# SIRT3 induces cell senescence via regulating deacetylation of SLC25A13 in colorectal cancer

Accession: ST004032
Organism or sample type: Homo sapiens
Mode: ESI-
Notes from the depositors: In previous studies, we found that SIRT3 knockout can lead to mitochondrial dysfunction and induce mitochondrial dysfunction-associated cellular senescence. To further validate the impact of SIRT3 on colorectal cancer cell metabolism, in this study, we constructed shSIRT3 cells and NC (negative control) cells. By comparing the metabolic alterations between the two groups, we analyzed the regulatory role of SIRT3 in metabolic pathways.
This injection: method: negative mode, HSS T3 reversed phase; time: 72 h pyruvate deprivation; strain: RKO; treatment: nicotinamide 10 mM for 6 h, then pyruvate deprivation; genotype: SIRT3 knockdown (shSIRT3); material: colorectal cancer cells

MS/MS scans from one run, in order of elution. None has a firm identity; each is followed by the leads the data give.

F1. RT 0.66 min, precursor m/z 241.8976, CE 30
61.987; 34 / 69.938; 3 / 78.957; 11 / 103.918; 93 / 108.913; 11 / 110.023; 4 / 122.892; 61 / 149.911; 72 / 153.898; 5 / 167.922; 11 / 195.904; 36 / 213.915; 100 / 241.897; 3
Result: Likely inorganic or metal-containing ion. Estimated probability 0.80.

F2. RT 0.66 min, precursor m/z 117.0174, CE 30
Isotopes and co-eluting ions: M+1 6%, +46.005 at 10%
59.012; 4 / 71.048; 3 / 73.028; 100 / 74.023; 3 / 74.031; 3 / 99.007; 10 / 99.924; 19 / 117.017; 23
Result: Neutral losses: H2O to 99.007, CO2 to 73.028.

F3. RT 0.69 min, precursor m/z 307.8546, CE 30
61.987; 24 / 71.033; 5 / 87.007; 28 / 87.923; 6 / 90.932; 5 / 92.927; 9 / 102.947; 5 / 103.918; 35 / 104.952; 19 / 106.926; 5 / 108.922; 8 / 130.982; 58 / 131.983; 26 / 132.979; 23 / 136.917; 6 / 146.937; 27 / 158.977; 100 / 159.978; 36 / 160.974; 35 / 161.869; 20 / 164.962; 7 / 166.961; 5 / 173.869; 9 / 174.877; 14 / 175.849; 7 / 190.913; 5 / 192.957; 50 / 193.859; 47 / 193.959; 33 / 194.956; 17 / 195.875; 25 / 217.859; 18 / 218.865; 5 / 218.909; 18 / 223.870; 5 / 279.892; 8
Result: Likely inorganic or metal-containing ion. Estimated probability 0.80.
